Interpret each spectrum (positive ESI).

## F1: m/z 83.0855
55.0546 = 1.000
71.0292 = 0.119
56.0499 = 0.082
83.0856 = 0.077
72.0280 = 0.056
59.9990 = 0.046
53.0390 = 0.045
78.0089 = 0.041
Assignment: Losses from the precursor: C2H4 to 55.0546. Ion formula C6H11+; adduct and structure open. This scan alone may not settle the call. Retention 45 s.
Structure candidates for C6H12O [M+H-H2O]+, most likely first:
3-Hexen-1-ol, CCC=CCCO 33%
1-hexen-3-ol, C=CC(O)CCC 7%
Cyclohexanol, OC1CCCCC1 6%
not listed 54%

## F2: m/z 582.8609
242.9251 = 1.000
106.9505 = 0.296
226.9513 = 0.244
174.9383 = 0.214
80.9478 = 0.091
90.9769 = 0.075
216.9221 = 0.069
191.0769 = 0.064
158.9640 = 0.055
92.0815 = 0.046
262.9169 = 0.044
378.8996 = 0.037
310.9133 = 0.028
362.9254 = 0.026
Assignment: Likely inorganic or metal-containing ion. Retention 86 s.

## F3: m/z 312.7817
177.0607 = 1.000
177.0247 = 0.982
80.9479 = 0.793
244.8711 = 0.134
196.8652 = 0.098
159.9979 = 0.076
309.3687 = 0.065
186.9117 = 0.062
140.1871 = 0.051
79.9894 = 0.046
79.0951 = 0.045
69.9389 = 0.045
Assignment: Likely inorganic or metal-containing ion. This scan alone may not settle the call. Retention 90 s.

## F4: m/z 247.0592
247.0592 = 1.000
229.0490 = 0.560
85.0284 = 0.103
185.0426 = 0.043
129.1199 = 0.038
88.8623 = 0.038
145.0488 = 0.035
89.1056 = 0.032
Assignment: Losses from the precursor: H2O to 229.0490. C13H11O5+; most likely C13H10O5 as [M+H]+. No structure assigned. This scan alone may not settle the call. Retention 98 s.
Structure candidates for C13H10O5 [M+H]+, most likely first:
Citromycin, Cc1cc(=O)c2c(o1)-c1cc(O)c(O)cc1OC2 18%
not listed 82%

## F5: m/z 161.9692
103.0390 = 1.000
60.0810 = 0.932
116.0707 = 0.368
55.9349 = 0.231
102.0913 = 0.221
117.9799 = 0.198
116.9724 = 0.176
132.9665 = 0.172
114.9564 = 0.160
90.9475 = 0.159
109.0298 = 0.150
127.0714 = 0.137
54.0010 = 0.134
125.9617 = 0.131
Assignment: Losses from the precursor: CO2 to 117.9799. No formula scored well. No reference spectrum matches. Retention 145 s.

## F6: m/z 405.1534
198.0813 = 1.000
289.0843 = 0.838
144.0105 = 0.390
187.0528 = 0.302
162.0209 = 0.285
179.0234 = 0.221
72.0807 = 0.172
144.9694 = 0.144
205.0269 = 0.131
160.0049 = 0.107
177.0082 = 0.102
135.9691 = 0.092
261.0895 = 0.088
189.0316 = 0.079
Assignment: Reads as iron adduct ion (FeC15H34O7Na+). Retention 156 s.

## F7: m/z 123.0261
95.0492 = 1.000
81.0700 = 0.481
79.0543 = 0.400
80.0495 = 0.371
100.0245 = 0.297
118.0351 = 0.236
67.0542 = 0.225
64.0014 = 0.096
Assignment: No formula scored well. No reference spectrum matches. Retention 191 s.

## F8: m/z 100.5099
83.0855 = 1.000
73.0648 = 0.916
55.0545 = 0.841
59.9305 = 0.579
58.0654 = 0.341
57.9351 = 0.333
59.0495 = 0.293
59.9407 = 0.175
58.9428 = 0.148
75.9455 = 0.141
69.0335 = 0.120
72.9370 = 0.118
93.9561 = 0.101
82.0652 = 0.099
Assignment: No formula scored well. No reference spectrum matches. Retention 233 s.

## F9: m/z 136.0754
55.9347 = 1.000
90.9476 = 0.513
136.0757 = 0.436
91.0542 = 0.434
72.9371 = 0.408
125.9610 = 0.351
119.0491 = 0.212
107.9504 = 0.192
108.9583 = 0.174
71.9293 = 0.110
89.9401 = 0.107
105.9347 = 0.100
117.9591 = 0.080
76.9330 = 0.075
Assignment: Losses from the precursor: NH3 to 119.0491, CH3NO to 91.0542. Best ion formula, uncertain: C8H10NO+. May be an in-source fragment. Retention 302 s.

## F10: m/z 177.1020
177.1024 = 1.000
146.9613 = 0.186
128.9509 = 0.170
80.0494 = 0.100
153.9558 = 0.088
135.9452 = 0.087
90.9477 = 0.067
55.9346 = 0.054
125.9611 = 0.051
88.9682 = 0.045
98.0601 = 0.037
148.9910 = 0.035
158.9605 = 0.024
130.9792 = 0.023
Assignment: Best ion formula, uncertain: C10H13N2O+. Retention 303 s.

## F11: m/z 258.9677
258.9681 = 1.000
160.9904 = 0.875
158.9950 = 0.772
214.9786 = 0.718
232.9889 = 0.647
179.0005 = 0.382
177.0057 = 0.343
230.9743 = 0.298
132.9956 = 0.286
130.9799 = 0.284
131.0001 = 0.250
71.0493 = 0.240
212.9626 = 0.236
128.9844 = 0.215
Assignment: Losses from the precursor: CO2 to 214.9786, CH2O2 to 212.9626, H3PO4 to 160.9904. No formula scored well. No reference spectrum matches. Retention 365 s.

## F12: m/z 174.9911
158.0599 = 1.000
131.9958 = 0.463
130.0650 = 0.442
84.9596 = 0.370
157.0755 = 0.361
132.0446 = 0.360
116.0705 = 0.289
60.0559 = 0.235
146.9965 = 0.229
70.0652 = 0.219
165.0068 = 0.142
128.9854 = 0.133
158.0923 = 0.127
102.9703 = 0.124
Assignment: Reads as calcium adduct ion (CaC4H7O5+). This scan alone may not settle the call. Retention 404 s.

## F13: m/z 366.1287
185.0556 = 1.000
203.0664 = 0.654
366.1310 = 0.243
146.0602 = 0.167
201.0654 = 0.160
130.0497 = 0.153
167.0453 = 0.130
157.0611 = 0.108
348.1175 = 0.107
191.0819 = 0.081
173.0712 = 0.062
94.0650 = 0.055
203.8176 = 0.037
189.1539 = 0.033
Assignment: Losses from the precursor: H2O to 348.1175. Best ion formula, uncertain: C16H20N3O7+. Retention 420 s.

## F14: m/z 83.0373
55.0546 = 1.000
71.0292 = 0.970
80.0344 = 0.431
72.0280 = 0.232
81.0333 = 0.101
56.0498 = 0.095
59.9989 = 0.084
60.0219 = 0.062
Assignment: No formula scored well. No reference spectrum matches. Retention 421 s.

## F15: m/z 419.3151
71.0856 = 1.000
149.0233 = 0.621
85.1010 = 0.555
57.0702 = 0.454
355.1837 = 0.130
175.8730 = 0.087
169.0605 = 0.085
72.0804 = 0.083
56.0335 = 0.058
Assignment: C26H43O4+; most likely C26H42O4 as [M+H]+. No structure assigned. Retention 427 s.
Structure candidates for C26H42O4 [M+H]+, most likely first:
Diisononyl phthalate, CC(C)CCCCCCOC(=O)c1ccccc1C(=O)OCCCCCCC(C)C 30%
Bis(3,5,5-trimethylhexyl) phthalate, CC(CCOC(=O)c1ccccc1C(=O)OCCC(C)CC(C)(C)C)CC(C)(C)C 5%
bis(2,4-dimethylheptyl) benzene-1,2-dicarboxylate, CCCC(C)CC(C)COC(=O)c1ccccc1C(=O)OCC(C)CC(C)CCC 3%
not listed 62%

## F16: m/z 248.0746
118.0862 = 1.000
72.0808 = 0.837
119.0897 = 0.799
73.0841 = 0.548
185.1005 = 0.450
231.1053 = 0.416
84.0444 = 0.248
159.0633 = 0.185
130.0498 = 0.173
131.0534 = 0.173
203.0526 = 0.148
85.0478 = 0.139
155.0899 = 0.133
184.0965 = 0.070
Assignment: Losses from the precursor: CH3NO to 203.0526. Ion formula C12H11N2O4+; adduct and structure open. The selected precursor is its M+1 isotope peak. Retention 432 s.

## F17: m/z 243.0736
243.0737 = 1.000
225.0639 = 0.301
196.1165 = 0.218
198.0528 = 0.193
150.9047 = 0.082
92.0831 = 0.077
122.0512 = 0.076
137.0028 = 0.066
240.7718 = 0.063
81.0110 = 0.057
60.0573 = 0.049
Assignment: Losses from the precursor: H2O to 225.0639, CH3NO to 198.0528. Ion formula C11H12N2NaO3+; adduct and structure open. Another ion of the same compound would help confirm this. Retention 448 s.

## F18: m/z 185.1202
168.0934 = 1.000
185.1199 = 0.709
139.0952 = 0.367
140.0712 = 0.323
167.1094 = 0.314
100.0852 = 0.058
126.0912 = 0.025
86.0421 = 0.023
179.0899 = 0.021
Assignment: Losses from the precursor: NH3 to 168.0934, H2O to 167.1094. No formula scored well. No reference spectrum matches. Retention 450 s.

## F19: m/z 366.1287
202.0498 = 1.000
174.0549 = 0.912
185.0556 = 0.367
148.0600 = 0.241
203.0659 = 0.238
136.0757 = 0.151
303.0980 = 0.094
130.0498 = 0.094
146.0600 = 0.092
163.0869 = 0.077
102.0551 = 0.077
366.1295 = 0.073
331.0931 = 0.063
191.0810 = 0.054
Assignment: Best ion formula, uncertain: C16H20N3O7+. Retention 451 s.

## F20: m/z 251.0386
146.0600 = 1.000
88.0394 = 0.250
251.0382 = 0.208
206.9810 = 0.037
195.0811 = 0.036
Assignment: Best ion formula, uncertain: C7H8N4NaO5+. Another ion of the same compound would help confirm this. Some main peaks are unassigned, so the spectrum may be mixed. Retention 463 s.

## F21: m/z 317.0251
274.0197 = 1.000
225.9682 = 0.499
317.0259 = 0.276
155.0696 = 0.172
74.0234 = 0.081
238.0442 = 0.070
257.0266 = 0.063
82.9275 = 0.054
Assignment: Losses from the precursor: HNCO to 274.0197. Fragments with one fitting formula: 74.0234 C2H4NO2+. Ranked ion formulas (unconfirmed): C11H13N2O5S2+ 0.31. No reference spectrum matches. Retention 466 s.

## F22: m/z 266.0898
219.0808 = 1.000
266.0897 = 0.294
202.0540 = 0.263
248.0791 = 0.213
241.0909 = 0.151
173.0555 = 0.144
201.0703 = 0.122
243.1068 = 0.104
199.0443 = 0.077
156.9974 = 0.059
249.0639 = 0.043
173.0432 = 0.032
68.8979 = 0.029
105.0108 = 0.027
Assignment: Losses from the precursor: H2O to 248.0791. Fragments with one fitting formula: 173.0555 C6H9N2O4+. No formula scored well. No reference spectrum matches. Retention 482 s.

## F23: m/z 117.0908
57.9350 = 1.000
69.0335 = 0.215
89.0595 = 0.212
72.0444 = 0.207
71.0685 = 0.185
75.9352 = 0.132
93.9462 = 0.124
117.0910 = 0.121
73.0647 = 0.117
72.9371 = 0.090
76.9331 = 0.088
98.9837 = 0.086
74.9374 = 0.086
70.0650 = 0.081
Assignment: Losses from the precursor: C2H4 to 89.0595. C6H13O2+; most likely C6H12O2 as [M+H]+. No structure assigned. Retention 503 s.

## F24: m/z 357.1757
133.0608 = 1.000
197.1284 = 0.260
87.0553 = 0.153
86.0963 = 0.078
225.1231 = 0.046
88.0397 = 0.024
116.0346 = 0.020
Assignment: C15H25N4O6+; most likely C15H24N4O6 as [M+H]+. No structure assigned. Retention 505 s.
Structure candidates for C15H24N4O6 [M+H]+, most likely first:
CC(C)CC(NC(=O)C1CCC(=O)N1)C(=O)NC(CC(N)=O)C(=O)O (in silico) 6%
CCC(C)C(NC(=O)C1CCC(=O)N1)C(=O)NC(CC(N)=O)C(=O)O (in silico) 5%
not listed 89%

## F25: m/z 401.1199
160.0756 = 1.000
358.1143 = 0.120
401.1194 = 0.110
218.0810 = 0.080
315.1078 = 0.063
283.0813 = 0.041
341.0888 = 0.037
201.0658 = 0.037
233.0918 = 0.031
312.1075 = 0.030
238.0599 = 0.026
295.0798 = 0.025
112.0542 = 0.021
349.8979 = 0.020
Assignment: Losses from the precursor: HNCO to 358.1143. No formula scored well. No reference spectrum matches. Retention 508 s.

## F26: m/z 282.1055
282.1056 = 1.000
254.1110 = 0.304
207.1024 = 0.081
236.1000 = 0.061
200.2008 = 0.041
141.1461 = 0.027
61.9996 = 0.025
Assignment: Losses from the precursor: CO to 254.1110, CH2O2 to 236.1000. No formula scored well. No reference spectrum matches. Retention 548 s.

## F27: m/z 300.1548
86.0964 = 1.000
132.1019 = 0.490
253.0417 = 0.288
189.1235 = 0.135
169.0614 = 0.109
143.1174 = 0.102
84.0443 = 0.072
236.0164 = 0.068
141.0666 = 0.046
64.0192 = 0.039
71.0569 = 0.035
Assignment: C13H22N3O5+; most likely C13H21N3O5 as [M+H]+. No structure assigned. Retention 554 s.
Structure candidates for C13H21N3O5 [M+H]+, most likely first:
CC(C)CC(NC(=O)CNC(=O)C1CCC(=O)N1)C(=O)O (in silico) 15%
not listed 85%

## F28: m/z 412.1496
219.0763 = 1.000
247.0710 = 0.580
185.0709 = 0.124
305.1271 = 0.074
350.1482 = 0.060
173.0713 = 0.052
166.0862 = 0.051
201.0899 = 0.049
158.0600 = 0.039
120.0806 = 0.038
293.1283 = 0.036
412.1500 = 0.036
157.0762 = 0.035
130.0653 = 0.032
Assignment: Best ion formula, uncertain: C21H22N3O6+. Retention 558 s.

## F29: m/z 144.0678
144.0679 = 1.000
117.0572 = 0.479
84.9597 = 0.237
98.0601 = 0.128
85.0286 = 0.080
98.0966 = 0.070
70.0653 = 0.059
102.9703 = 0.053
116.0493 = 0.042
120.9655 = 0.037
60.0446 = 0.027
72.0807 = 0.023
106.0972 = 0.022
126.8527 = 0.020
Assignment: Losses from the precursor: HCN to 117.0572. Fragments with one fitting formula: 116.0493 C8H6N+. No formula scored well. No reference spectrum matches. Retention 577 s.

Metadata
Sample origin: Homo sapiens
Preparation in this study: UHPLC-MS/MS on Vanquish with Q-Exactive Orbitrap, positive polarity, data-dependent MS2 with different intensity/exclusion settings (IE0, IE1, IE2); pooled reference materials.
Sample metadata: method: LC-MS/MS positive, data-dependent MS2 setting IE1; material: serum
Title: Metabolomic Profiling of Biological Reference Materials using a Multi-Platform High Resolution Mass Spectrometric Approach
Keywords: Metabolomics, Biofluid
